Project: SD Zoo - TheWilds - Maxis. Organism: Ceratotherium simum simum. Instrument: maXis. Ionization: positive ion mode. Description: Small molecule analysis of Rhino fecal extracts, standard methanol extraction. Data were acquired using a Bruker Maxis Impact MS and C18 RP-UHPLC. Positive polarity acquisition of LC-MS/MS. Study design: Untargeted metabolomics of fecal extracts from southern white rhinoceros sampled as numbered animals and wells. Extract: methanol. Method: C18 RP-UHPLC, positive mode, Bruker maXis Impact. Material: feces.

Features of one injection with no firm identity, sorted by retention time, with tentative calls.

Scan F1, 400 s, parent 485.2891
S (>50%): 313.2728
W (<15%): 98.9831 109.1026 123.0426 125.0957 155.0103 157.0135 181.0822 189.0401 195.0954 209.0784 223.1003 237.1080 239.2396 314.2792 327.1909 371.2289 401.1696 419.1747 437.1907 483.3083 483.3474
Probably LPG 16:0, C22H45O9P, as [M+H]+.
Peaks:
- m/z 327.1909 C14H32O6P+ loss of C8H14O3
- m/z 313.2728 C19H37O3+ loss of C3H9O6P
- m/z 189.0401 C7H9O6+
- m/z 157.0135 C6H5O5+
- m/z 155.0103 C3H8O5P+
- m/z 125.0957 C8H13O+
- m/z 109.1026 C8H13+
- m/z 98.9831 H4O4P+

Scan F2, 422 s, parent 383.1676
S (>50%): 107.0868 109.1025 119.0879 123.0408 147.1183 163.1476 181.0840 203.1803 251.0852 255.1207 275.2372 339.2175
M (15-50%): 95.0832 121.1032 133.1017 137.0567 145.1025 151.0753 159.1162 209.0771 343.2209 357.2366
Tentative composition C19H27O8+. The call may need more than this one scan. Some main peaks are unassigned, so the spectrum may be mixed.

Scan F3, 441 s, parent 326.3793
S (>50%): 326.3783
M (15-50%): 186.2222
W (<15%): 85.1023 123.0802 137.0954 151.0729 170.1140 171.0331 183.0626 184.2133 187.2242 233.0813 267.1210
Tentatively Didecyl-dimethylammonium, CCCCCCCCCC[N+](C)(C)CCCCCCCCCC or a related isomer (C22H48N, [M]+).
Structure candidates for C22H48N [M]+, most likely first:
- 0.33 Didecyl-dimethylammonium, CCCCCCCCCC[N+](C)(C)CCCCCCCCCC
- 0.67 something else
Peaks:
- m/z 326.3783 C22H48N+ precursor
- m/z 186.2222 C12H28N+ loss of C10H20
- m/z 85.1023 C6H13+

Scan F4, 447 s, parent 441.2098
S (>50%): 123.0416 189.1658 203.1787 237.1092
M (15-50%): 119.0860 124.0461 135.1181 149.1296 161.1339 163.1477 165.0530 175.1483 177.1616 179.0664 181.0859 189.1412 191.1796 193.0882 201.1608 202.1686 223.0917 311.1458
C20H34NaO9+; most likely C20H34O9 as [M+Na]+. No structure assigned. A better scan would help confirm this.
Peaks:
- m/z 311.1458 C14H24NaO6+ loss of C6H10O3
- m/z 237.1092 C11H18NaO4+
- m/z 191.1796 C14H23+
- m/z 181.0859 C10H13O3+
- m/z 175.1483 C13H19+
- m/z 165.0530 C7H10NaO3+
- m/z 163.1477 C12H19+
- m/z 161.1339 C12H17+
- m/z 135.1181 C10H15+
- m/z 119.0860 C9H11+

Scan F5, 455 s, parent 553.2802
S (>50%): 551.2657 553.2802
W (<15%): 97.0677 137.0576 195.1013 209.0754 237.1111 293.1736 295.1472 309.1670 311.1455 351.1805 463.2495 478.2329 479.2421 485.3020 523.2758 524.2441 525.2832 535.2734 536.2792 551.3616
Tentative composition C30H42NaO8+. A better scan would help confirm this.

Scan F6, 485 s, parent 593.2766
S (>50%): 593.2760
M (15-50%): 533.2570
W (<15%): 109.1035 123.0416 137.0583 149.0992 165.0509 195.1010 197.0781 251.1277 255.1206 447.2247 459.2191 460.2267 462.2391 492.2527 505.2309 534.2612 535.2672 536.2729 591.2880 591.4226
Tentative composition C32H42NaO9+. A better scan would help confirm this.
Peaks:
- m/z 593.2760 C32H42NaO9+ precursor
- m/z 533.2570 C32H37O7+ loss of H5NaO2
- m/z 459.2191 C29H31O5+ loss of C3H11NaO4
- m/z 255.1206 C11H20NaO5+
- m/z 251.1277 C14H19O4+
- m/z 197.0781 C8H14NaO4+
- m/z 195.1010 C11H15O3+
- m/z 165.0509 C7H10NaO3+
- m/z 137.0583 C6H10NaO2+

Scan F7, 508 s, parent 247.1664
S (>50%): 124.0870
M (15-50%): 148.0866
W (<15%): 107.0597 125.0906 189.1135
Tentative composition C12H19N6+.
Peaks:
- m/z 189.1135 C10H13N4+ loss of C2H6N2
- m/z 148.0866 C8H10N3+ loss of C4H9N3
- m/z 124.0870 C6H10N3+ loss of C6H9N3
- m/z 107.0597 C6H7N2+ loss of C6H12N4

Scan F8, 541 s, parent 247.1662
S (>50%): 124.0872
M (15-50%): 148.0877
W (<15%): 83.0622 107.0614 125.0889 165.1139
Tentative composition C12H19N6+.
Peaks:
- m/z 165.1139 C8H13N4+ loss of C4H6N2
- m/z 148.0877 C8H10N3+ loss of C4H9N3
- m/z 124.0872 C6H10N3+ loss of C6H9N3
- m/z 107.0614 C6H7N2+ loss of C6H12N4

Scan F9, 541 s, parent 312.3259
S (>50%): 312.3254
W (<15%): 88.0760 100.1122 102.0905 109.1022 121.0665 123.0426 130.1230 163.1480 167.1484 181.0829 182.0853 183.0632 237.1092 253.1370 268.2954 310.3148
The ion is C20H42NO+. A better scan would help confirm this.

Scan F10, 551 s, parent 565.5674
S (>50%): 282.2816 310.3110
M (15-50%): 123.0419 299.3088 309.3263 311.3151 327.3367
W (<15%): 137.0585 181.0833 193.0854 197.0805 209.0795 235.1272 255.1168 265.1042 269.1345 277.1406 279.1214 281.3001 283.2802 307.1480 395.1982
Tentative composition C36H73N2O2+.
Structure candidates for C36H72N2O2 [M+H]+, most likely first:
- 0.35 N-[2-(hexadecanoylamino)ethyl]octadecanamide, CCCCCCCCCCCCCCCCCC(=O)NCCNC(=O)CCCCCCCCCCCCCCC
- 0.05 N-[4-(hexadecanoylamino)butyl]hexadecanamide, CCCCCCCCCCCCCCCC(=O)NCCCCNC(=O)CCCCCCCCCCCCCCC
- 0.60 something else
Peaks:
- m/z 327.3367 C20H43N2O+
- m/z 310.3110 C20H40NO+
- m/z 309.3263 C20H41N2+
- m/z 282.2816 C18H36NO+
- m/z 137.0585 C8H9O2+

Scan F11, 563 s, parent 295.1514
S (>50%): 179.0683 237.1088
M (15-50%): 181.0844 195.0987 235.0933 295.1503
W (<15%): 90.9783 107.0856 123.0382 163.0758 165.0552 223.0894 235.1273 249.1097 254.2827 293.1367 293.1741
Tentative composition C14H24NaO5+.
Structure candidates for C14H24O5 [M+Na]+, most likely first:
- 0.16 1,2-bis[(4S)-2,2-dimethyl-1,3-dioxolan-4-yl]but-3-en-2-ol, C=CC(O)(CC1COC(C)(C)O1)C1COC(C)(C)O1
- 0.84 something else
Peaks:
- m/z 295.1503 C14H24NaO5+ precursor
- m/z 249.1097 C12H18NaO4+ loss of C2H6O
- m/z 237.1088 C11H18NaO4+ loss of C3H6O
- m/z 235.0933 C11H16NaO4+ loss of C3H8O
- m/z 195.0987 C9H16NaO3+ loss of C5H8O2
- m/z 181.0844 C8H14NaO3+ loss of C6H10O2
- m/z 179.0683 C8H12NaO3+ loss of C6H12O2
- m/z 107.0856 C8H11+ loss of C6H13NaO5
- m/z 90.9783 C3NaO2+

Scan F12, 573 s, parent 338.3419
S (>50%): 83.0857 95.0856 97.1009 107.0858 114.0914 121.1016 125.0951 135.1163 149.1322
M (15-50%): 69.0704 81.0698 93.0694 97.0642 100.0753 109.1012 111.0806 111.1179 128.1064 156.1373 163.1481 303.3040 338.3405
C22H44NO+; most likely C22H43NO as [M+H]+. No structure assigned.
Peaks:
- m/z 338.3405 C22H44NO+ precursor
- m/z 303.3040 C22H39+ loss of H2O + NH3
- m/z 163.1481 C12H19+ loss of C10H25NO
- m/z 156.1373 C9H18NO+ loss of C13H26
- m/z 149.1322 C11H17+ loss of C11H27NO
- m/z 135.1163 C10H15+
- m/z 128.1064 C7H14NO+
- m/z 125.0951 C8H13O+
- m/z 121.1016 C9H13+
- m/z 114.0914 C6H12NO+
- m/z 111.1179 C8H15+
- m/z 111.0806 C7H11O+
- m/z 109.1012 C8H13+
- m/z 107.0858 C8H11+
- m/z 100.0753 C5H10NO+
- m/z 97.1009 C7H13+
- m/z 97.0642 C6H9O+
- m/z 95.0856 C7H11+
- m/z 93.0694 C7H9+
- m/z 83.0857 C6H11+
- m/z 81.0698 C6H9+
- m/z 69.0704 C5H9+

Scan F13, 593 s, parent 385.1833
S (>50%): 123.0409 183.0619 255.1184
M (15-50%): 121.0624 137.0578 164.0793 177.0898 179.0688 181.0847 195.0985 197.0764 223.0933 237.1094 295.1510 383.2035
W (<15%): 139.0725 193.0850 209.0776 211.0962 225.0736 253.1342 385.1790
Tentative composition C17H30NaO8+.
Peaks:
- m/z 385.1790 C17H30NaO8+ precursor
- m/z 295.1510 C14H24NaO5+ loss of C3H6O3
- m/z 255.1184 C11H20NaO5+ loss of C6H10O3
- m/z 237.1094 C11H18NaO4+ loss of C6H12O4
- m/z 225.0736 C9H14NaO5+ loss of C8H16O3
- m/z 223.0933 C10H16NaO4+ loss of C7H14O4
- m/z 211.0962 C11H15O4+ loss of C6H15NaO4
- m/z 209.0776 C9H14NaO4+ loss of C8H16O4
- m/z 195.0985 C9H16NaO3+ loss of C8H14O5
- m/z 183.0619 C7H12NaO4+
- m/z 179.0688 C8H12NaO3+
- m/z 139.0725 C6H12NaO2+
- m/z 137.0578 C6H10NaO2+
- m/z 121.0624 C6H10NaO+

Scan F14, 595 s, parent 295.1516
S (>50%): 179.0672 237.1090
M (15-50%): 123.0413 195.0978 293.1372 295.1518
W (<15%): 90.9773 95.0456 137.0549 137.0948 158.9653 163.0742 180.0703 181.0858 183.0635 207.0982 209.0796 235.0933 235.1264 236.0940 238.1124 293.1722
Tentative composition C14H24NaO5+.
Structure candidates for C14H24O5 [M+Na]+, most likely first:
- 0.16 1,2-bis[(4S)-2,2-dimethyl-1,3-dioxolan-4-yl]but-3-en-2-ol, C=CC(O)(CC1COC(C)(C)O1)C1COC(C)(C)O1
- 0.84 something else
Peaks:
- m/z 295.1518 C14H24NaO5+ precursor
- m/z 237.1090 C11H18NaO4+ loss of C3H6O
- m/z 235.0933 C11H16NaO4+ loss of C3H8O
- m/z 207.0982 C10H16NaO3+ loss of C4H8O2
- m/z 195.0978 C9H16NaO3+ loss of C5H8O2
- m/z 183.0635 C7H12NaO4+ loss of C7H12O
- m/z 181.0858 C10H13O3+ loss of C4H11NaO2
- m/z 179.0672 C8H12NaO3+ loss of C6H12O2
- m/z 163.0742 C8H12NaO2+ loss of C6H12O3
- m/z 95.0456 C4H8NaO+

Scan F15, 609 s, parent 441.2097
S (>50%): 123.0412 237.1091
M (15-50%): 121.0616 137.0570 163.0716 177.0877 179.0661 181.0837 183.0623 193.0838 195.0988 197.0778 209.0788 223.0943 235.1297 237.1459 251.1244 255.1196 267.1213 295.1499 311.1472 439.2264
C20H34NaO9+; most likely C20H34O9 as [M+Na]+. No structure assigned. A better scan would help confirm this.
Peaks:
- m/z 295.1499 C14H24NaO5+ loss of C6H10O4
- m/z 255.1196 C11H20NaO5+ loss of C9H14O4
- m/z 251.1244 C12H20NaO4+ loss of C8H14O5
- m/z 237.1459 C12H22NaO3+
- m/z 237.1091 C11H18NaO4+
- m/z 235.1297 C12H20NaO3+
- m/z 223.0943 C10H16NaO4+
- m/z 209.0788 C9H14NaO4+
- m/z 197.0778 C8H14NaO4+
- m/z 195.0988 C9H16NaO3+
- m/z 193.0838 C9H14NaO3+
- m/z 183.0623 C7H12NaO4+
- m/z 181.0837 C8H14NaO3+
- m/z 177.0877 C9H14NaO2+
- m/z 163.0716 C8H12NaO2+
- m/z 137.0570 C6H10NaO2+
- m/z 121.0616 C6H10NaO+

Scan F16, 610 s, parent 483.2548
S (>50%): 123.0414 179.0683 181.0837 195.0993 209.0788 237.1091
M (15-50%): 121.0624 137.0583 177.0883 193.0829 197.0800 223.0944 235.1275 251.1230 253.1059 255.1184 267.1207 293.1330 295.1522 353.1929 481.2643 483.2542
No confident formula. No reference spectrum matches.

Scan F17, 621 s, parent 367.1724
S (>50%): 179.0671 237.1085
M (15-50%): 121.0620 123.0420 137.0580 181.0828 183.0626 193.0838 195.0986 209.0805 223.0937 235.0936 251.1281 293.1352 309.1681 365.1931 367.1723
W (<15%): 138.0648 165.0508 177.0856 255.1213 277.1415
C17H28NaO7+; most likely C17H28O7 as [M+Na]+. No structure assigned. A better scan would help confirm this.
Peaks:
- m/z 367.1723 C17H28NaO7+ precursor
- m/z 293.1352 C14H22NaO5+ loss of C3H6O2
- m/z 251.1281 C14H19O4+ loss of C3H9NaO3
- m/z 237.1085 C11H18NaO4+ loss of C6H10O3
- m/z 235.0936 C11H16NaO4+ loss of C6H12O3
- m/z 223.0937 C10H16NaO4+ loss of C7H12O3
- m/z 209.0805 C11H13O4+ loss of C6H15NaO3
- m/z 195.0986 C9H16NaO3+ loss of C8H12O4
- m/z 193.0838 C9H14NaO3+ loss of C8H14O4
- m/z 183.0626 C7H12NaO4+ loss of C10H16O3
- m/z 181.0828 C8H14NaO3+ loss of C9H14O4
- m/z 179.0671 C8H12NaO3+ loss of C9H16O4
- m/z 137.0580 C6H10NaO2+
- m/z 121.0620 C6H10NaO+

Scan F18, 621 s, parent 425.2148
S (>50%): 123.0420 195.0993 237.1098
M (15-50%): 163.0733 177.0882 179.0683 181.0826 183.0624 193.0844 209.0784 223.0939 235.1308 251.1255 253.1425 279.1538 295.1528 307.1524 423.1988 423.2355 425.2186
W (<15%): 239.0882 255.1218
C20H34NaO8+; most likely C20H34O8 as [M+Na]+. No structure assigned.
Peaks:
- m/z 425.2186 C20H34NaO8+ precursor
- m/z 251.1255 C12H20NaO4+ loss of C8H14O4
- m/z 239.0882 C10H16NaO5+ loss of C10H18O3
- m/z 237.1098 C11H18NaO4+ loss of C9H16O4
- m/z 235.1308 C12H20NaO3+ loss of C8H14O5
- m/z 223.0939 C10H16NaO4+
- m/z 209.0784 C9H14NaO4+
- m/z 195.0993 C9H16NaO3+
- m/z 183.0624 C7H12NaO4+
- m/z 181.0826 C8H14NaO3+
- m/z 179.0683 C8H12NaO3+
- m/z 177.0882 C9H14NaO2+
- m/z 163.0733 C8H12NaO2+

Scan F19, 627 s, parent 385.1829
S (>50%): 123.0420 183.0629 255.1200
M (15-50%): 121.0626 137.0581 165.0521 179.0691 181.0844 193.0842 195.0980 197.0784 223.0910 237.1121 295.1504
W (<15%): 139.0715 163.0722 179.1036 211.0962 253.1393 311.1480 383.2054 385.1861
Tentative composition C17H30NaO8+.
Peaks:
- m/z 385.1861 C17H30NaO8+ precursor
- m/z 295.1504 C14H24NaO5+ loss of C3H6O3
- m/z 255.1200 C11H20NaO5+ loss of C6H10O3
- m/z 253.1393 C12H22NaO4+ loss of C5H8O4
- m/z 211.0962 C11H15O4+ loss of C6H15NaO4
- m/z 197.0784 C8H14NaO4+ loss of C9H16O4
- m/z 195.0980 C9H16NaO3+ loss of C8H14O5
- m/z 193.0842 C9H14NaO3+ loss of C8H16O5
- m/z 183.0629 C7H12NaO4+
- m/z 181.0844 C8H14NaO3+
- m/z 179.1036 C9H16NaO2+
- m/z 165.0521 C7H10NaO3+
- m/z 163.0722 C8H12NaO2+
- m/z 137.0581 C6H10NaO2+
- m/z 121.0626 C6H10NaO+

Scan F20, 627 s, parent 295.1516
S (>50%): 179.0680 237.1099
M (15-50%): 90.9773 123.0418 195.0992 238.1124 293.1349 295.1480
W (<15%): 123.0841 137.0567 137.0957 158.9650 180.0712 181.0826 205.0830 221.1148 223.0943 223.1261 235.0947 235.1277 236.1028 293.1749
Tentative composition C14H24NaO5+.
Structure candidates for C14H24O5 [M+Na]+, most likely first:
- 0.16 1,2-bis[(4S)-2,2-dimethyl-1,3-dioxolan-4-yl]but-3-en-2-ol, C=CC(O)(CC1COC(C)(C)O1)C1COC(C)(C)O1
- 0.84 something else
Peaks:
- m/z 237.1099 C11H18NaO4+ loss of C3H6O
- m/z 235.0947 C11H16NaO4+ loss of C3H8O
- m/z 223.0943 C10H16NaO4+ loss of C4H8O
- m/z 221.1148 C11H18NaO3+ loss of C3H6O2
- m/z 205.0830 C10H14NaO3+ loss of C4H10O2
- m/z 195.0992 C9H16NaO3+ loss of C5H8O2
- m/z 181.0826 C8H14NaO3+ loss of C6H10O2
- m/z 179.0680 C8H12NaO3+ loss of C6H12O2
- m/z 137.0957 C9H13O+ loss of C5H11NaO4
- m/z 137.0567 C6H10NaO2+ loss of C8H14O3

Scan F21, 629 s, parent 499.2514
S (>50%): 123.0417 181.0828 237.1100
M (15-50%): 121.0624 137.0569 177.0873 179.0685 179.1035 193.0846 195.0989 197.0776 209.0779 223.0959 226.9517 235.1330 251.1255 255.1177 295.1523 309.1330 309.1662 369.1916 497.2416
Formula candidates: C23H40NaO10+ (score 0.11, explains 92%). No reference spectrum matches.

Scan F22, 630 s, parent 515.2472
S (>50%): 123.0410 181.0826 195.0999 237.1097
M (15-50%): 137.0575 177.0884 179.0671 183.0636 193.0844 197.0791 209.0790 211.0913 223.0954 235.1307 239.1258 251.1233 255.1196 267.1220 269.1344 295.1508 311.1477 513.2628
Tentative composition C23H40NaO11+. A better scan would help confirm this.
Peaks:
- m/z 295.1508 C14H24NaO5+
- m/z 255.1196 C11H20NaO5+
- m/z 239.1258 C11H20NaO4+
- m/z 237.1097 C11H18NaO4+
- m/z 235.1307 C12H20NaO3+
- m/z 209.0790 C9H14NaO4+
- m/z 197.0791 C8H14NaO4+
- m/z 195.0999 C9H16NaO3+
- m/z 193.0844 C9H14NaO3+
- m/z 183.0636 C7H12NaO4+
- m/z 181.0826 C8H14NaO3+
- m/z 179.0671 C8H12NaO3+
- m/z 177.0884 C9H14NaO2+
- m/z 137.0575 C6H10NaO2+
